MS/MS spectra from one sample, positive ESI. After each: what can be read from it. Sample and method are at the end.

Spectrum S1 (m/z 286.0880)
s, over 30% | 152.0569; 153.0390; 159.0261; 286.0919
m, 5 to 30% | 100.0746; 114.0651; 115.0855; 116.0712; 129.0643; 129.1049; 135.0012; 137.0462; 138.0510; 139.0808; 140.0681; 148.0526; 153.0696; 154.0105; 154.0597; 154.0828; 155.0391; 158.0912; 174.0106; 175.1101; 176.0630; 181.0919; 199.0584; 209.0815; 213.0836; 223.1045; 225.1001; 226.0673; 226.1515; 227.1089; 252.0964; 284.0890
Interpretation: Losses from the precursor: C2H4O2 to 226.0673. By mass alone: 116.0712 C5H10NO2+, 115.0855 C5H11N2O+. Formula: undetermined. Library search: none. Retention 0.4 min.

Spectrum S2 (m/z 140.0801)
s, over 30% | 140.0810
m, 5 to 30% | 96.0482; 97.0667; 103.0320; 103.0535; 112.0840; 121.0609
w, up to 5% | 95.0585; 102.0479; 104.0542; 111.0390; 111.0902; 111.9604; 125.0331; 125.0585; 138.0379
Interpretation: Best ion formula, uncertain: C6H10N3O+. May be an in-source fragment. Retention 0.4 min.

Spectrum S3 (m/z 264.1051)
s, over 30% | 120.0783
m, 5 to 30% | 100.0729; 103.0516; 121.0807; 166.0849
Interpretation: Formula candidates: C10H18NO7+ (score 0.10, explains 70%). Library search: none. Retention 0.5 min.

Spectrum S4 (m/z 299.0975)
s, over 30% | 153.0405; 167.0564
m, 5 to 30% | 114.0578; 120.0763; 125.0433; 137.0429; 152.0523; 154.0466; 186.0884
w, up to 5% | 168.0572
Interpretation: Ion C11H15N4O6+, likely [M+H]+ of C11H14N4O6; structure open. Retention 0.6 min.
Peaks: 167.0564 C6H7N4O2+ | 153.0405 C5H5N4O2+ | 137.0429 C4H9O5+ | 125.0433 C3H9O5+ | 120.0763 C3H10N3O2+

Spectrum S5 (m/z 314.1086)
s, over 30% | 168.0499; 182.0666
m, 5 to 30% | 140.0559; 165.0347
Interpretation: [M+H]+ of C11H15N5O6; a weak lead is COC1C(O)C(CO)OC1n1c(=O)[nH]c2c(=O)[nH]c(N)nc21 or something close to it. Likely class: Purine nucleosides. Retention 0.6 min.
Peaks: 182.0666 C6H8N5O2+ | 168.0499 C5H6N5O2+
Chance of each structure for C11H15N5O6 [M+H]+: CC1(O)C(O)C(CO)OC1n1c(=O)[nH]c2c(=O)[nH]c(N)nc21 (0.11) | COC1C(O)C(CO)OC1n1c(=O)[nH]c2c(=O)[nH]c(N)nc21 (0.04) | COCC1OC(n2c(=O)[nH]c3c(=O)[nH]c(N)nc32)C(O)C1O (0.04) | not listed (0.81)

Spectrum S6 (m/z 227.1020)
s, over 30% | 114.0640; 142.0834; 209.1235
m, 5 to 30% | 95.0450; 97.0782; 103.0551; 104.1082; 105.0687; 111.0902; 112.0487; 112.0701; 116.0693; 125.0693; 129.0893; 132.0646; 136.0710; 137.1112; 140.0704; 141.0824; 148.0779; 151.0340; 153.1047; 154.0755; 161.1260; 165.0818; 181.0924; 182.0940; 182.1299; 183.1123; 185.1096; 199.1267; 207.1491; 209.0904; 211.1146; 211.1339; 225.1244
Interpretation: Losses from the precursor: CO2 to 183.1123. By mass alone: 132.0646 C5H10NO3+, 116.0693 C5H10NO2+. Formula: undetermined. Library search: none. Retention 0.7 min.

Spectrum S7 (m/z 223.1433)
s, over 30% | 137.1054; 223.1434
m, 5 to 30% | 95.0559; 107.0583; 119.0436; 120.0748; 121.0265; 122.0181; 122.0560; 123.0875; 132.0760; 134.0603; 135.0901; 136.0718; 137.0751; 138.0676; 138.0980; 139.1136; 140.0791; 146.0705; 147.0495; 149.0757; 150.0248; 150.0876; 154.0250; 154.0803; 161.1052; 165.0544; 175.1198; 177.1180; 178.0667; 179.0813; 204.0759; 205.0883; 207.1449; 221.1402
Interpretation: Best ion formula, uncertain: C12H19N2O2+. Retention 0.8 min.
Peaks: 179.0813 C9H11N2O2+ (C3H8 lost) | 161.1052 C10H13N2+ (C2H6O2 lost) | 137.1054 C8H13N2+ (C4H6O2 lost) | 135.0901 C8H11N2+ (C4H8O2 lost) | 134.0603 C8H8NO+ (C4H11NO lost) | 121.0265 C7H5O2+ | 107.0583 C6H7N2+

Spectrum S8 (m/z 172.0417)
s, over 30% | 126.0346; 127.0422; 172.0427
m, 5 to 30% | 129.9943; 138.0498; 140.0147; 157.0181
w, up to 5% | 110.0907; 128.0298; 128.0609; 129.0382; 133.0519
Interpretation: The ion is C7H10NO2S+. A better scan would help confirm this. Retention 1.5 min.

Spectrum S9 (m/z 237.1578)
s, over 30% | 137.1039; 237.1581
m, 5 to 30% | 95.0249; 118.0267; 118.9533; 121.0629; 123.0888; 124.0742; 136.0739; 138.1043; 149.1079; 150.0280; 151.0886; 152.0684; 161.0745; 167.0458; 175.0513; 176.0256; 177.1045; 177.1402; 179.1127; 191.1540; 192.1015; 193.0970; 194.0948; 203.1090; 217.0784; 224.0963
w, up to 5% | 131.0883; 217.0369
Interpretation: Best ion formula, uncertain: C13H21N2O2+. A better scan would help confirm this. Retention 2.1 min.

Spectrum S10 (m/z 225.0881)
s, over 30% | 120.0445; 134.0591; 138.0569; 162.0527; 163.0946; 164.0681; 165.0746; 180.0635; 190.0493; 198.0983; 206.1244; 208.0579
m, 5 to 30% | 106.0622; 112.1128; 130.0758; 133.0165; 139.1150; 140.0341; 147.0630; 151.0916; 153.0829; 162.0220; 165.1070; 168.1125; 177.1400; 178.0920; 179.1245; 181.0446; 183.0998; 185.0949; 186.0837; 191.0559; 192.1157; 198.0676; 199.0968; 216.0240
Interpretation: The ion is C10H13N2O4+. A better scan would help confirm this. Some main peaks are unassigned, so the spectrum may be mixed. Retention 2.2 min.

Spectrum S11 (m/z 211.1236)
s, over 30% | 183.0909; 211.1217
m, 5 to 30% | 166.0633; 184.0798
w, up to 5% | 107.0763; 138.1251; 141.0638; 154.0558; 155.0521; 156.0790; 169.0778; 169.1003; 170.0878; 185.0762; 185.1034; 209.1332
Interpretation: Losses from the precursor: C2H4 to 183.0909. Formula candidates: C14H15N2+ (score 0.81, explains 38%). If right, neutral C14H14N2, [M+H]+. Assuming C14H15N2+: fragment formulas: 183.0909 C12H11N2+, 169.1003 C13H13+, 166.0633 C12H8N+, 156.0790 C11H10N+. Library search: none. Retention 3.8 min.

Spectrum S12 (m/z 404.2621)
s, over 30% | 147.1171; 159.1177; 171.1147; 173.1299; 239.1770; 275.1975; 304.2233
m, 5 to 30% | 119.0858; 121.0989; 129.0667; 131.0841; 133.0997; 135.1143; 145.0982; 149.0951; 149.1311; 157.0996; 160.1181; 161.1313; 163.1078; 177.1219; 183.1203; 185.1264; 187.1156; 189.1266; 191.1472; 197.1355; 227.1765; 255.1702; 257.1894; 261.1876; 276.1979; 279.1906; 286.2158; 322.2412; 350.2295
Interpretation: Losses from the precursor: 3 H2O to 350.2295. By mass alone: 119.0858 C9H11+. Formula: undetermined. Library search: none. Retention 3.8 min.

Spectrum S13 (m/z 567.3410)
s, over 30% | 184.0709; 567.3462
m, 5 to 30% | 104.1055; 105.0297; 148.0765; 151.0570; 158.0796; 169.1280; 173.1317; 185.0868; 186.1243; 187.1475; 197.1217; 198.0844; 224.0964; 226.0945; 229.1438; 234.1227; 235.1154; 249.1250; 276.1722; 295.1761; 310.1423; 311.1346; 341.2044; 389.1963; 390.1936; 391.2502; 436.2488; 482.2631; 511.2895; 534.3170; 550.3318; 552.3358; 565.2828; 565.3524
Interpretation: By mass alone: 173.1317 C13H17+, 104.1055 C5H14NO+. Often a marker: 104.1055 (choline); isomers are possible. Formula: undetermined. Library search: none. Retention 3.9 min.

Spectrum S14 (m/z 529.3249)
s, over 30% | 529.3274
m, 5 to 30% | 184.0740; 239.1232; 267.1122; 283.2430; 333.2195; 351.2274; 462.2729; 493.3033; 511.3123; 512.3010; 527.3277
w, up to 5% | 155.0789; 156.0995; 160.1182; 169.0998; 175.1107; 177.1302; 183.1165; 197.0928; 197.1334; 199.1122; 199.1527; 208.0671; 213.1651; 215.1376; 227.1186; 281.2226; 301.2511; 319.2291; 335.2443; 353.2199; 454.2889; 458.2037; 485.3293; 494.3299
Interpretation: Losses from the precursor: H2O to 511.3123, 2 H2O to 493.3033, C2H5NO2 to 454.2889. Formula candidates: C27H49N2O6S+ (score 0.34, explains 90%). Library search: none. Retention 3.9 min.

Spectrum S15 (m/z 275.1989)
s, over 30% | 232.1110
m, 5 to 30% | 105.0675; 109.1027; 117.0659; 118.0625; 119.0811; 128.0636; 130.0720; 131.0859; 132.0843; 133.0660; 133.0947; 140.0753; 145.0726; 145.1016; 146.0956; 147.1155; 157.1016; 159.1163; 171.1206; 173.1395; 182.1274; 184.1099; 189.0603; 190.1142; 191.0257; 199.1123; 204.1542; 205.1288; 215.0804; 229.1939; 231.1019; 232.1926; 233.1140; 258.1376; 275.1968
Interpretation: Best ion formula, uncertain: C18H27O2+. Some main peaks are unassigned, so the spectrum may be mixed. Retention 3.9 min.

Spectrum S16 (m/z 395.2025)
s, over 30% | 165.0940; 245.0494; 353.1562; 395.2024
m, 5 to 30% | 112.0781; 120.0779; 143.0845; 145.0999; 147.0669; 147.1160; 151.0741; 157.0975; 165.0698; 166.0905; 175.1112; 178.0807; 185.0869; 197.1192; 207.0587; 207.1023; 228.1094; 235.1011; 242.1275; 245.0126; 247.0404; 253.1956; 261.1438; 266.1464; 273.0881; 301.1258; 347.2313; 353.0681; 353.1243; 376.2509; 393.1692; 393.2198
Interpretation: Losses from the precursor: C3H6 to 353.1562. By mass alone: 147.1160 C11H15+. Formula: undetermined. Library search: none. Retention 3.9 min.

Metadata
Source given for the study: animalia
Mass spectrometer: maXis
Preparation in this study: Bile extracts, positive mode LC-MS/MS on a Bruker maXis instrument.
Method: positive mode LC-MS/MS, maXis
Material: bile
Dataset: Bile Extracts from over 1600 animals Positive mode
Tags: Bile Acids, Animals, Bile Salts
